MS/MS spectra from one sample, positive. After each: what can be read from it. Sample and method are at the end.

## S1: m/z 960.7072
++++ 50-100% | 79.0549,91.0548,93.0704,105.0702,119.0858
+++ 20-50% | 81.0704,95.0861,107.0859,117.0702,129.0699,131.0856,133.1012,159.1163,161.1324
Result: Ion formula probably C63H94NO6+. tR 12.8 min.
Peak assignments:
- 161.1324 C12H17+
- 159.1163 C12H15+
- 133.1012 C10H13+
- 131.0856 C10H11+
- 129.0699 C10H9+
- 119.0858 C9H11+
- 117.0702 C9H9+
- 107.0859 C8H11+
- 105.0702 C8H9+
- 95.0861 C7H11+
- 93.0704 C7H9+
- 91.0548 C7H7+
- 81.0704 C6H9+
- 79.0549 C6H7+

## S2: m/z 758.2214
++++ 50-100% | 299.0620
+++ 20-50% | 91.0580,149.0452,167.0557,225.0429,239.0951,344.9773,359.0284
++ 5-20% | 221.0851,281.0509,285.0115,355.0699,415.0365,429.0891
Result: By mass alone: 149.0452 C5H9O5+. No formula scored well. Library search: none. tR 12.5 min.

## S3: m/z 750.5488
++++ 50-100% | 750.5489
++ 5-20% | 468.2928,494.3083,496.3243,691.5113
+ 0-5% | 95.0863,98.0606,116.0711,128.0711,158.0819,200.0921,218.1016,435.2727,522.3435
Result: By mass alone: 158.0819 C7H12NO3+, 128.0711 C6H10NO2+, 116.0711 C5H10NO2+, 98.0606 C5H8NO+. Formula candidates: C41H77NNaO9+ (83% of fragment height). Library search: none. tR 13.0 min.

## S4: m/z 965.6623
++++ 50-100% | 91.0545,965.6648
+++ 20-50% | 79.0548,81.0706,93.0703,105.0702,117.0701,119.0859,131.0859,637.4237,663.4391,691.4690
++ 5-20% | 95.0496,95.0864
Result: By mass alone: 131.0859 C10H11+, 119.0859 C9H11+, 117.0701 C9H9+, 105.0702 C8H9+, 95.0496 C6H7O+, 93.0703 C7H9+, 91.0545 C7H7+, 79.0548 C6H7+. No formula scored well. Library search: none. tR 13.1 min.

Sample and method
Study organism: Lingulodinium
Acquired on: Q Exactive
Setting: coastal pier, red tide bloom
Method: positive mode
Material: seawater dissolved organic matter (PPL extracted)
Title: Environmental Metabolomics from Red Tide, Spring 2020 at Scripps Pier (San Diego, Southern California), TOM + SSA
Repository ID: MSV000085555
